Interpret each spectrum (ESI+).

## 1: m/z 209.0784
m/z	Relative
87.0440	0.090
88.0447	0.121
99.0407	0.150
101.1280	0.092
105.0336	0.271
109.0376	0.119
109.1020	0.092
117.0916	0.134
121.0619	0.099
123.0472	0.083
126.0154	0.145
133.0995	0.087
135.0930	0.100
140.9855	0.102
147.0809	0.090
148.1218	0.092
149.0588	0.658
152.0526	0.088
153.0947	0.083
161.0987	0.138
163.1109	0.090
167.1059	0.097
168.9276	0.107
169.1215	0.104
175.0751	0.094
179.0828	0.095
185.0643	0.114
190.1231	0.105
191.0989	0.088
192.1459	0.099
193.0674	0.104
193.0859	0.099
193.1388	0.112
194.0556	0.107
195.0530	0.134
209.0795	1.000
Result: Low-mass fragments fit 87.0440 C4H7O2+. Elutes at 134 s.

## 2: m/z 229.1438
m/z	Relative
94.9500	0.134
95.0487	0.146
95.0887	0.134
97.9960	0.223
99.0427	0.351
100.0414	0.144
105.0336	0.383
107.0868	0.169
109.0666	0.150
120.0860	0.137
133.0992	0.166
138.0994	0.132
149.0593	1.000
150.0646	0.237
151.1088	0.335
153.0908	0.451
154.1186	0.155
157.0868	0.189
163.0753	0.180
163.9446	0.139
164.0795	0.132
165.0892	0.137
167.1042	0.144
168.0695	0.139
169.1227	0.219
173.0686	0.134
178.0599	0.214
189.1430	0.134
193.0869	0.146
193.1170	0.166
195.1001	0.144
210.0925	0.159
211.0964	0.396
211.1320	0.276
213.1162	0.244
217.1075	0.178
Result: Mass differences fit H2O to 211.1320, C2H4O2 to 169.1227. Low-mass fragments fit 107.0868 C8H11+. Elutes at 136 s.

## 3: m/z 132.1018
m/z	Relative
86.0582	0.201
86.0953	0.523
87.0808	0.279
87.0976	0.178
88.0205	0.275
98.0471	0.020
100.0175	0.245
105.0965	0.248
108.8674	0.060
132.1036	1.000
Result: Best ion formula, uncertain: C6H14NO2+. Elutes at 136 s.

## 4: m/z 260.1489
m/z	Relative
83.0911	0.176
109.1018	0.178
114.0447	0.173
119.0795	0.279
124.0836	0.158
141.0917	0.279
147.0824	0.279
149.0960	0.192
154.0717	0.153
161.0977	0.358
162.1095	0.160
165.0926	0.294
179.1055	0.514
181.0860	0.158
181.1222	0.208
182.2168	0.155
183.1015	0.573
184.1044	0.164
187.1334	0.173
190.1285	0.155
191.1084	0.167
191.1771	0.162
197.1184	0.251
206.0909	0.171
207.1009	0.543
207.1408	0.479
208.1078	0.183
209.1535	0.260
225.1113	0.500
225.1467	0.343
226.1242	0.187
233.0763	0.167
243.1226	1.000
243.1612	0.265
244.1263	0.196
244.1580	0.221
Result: Best ion formula, uncertain: C12H22NO5+. The call may need more than this one scan. Elutes at 170 s.

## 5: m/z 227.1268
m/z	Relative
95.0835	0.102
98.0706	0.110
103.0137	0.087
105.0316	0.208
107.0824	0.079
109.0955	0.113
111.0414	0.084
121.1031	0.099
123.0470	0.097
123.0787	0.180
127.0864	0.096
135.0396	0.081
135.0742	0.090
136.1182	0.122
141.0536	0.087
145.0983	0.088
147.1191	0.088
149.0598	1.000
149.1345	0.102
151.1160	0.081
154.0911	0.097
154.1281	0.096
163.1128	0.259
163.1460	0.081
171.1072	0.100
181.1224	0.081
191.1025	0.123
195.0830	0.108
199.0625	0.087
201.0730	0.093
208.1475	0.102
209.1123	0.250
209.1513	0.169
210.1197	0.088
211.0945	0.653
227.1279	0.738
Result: Best ion formula, uncertain: C12H19O4+. The call may need more than this one scan. Elutes at 227 s.

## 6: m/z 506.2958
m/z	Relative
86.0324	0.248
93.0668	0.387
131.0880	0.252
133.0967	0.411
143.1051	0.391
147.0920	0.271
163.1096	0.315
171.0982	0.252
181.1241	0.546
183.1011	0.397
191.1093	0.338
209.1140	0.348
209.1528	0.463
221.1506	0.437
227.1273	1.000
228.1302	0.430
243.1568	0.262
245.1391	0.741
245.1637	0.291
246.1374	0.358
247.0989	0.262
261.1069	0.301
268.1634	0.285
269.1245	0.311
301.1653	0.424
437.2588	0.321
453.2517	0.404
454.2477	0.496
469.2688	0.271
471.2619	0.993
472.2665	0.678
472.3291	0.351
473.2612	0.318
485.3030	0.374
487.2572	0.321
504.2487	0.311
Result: Mass differences fit H2O + NH3 to 471.2619. Low-mass fragments fit 133.0967 C5H13N2O2+. Elutes at 268 s.

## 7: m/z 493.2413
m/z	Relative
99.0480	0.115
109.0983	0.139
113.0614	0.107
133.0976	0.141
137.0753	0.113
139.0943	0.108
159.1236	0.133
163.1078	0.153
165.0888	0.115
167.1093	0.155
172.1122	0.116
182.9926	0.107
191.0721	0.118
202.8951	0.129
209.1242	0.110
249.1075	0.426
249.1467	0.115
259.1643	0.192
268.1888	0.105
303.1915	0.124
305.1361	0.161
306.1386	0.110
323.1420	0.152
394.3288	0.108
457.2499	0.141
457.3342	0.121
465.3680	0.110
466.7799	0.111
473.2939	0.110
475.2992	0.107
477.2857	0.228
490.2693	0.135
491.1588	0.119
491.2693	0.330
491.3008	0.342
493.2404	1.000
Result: Low-mass fragments fit 163.1078 C6H15N2O3+. Elutes at 286 s.

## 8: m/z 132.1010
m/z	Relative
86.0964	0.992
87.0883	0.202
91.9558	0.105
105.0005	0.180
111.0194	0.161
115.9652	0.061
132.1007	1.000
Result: Mass differences fit CH2O2 to 86.0964. Low-mass fragments fit 86.0964 C5H12N+. Possible markers: 86.0964 (leucine or isoleucine immonium). Elutes at 460 s.

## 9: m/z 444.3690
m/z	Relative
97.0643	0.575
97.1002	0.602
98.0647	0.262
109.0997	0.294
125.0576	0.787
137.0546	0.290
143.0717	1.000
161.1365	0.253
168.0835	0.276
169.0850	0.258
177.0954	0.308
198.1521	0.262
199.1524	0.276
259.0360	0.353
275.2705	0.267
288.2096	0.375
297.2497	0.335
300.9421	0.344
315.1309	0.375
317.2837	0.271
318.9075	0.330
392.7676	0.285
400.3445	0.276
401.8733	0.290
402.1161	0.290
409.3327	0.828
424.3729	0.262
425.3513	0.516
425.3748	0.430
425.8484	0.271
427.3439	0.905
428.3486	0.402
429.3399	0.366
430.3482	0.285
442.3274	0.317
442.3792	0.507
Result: Mass differences fit NH3 to 427.3439, H2O + NH3 to 409.3327. Elutes at 501 s.

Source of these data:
Source: Homo sapiens
Mass spectrometer: maXis
Study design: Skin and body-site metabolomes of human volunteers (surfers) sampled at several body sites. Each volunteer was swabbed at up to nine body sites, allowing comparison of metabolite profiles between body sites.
Preparation in this study: Swab samples, reversed-phase C18 column, positive ion mode LC-MS on a maXis qTOF instrument.
Material: swab, nose
Method: C18 column, positive mode, maXis
Data set: Surferbiome Morocco
Tags: surferbiome, americangut
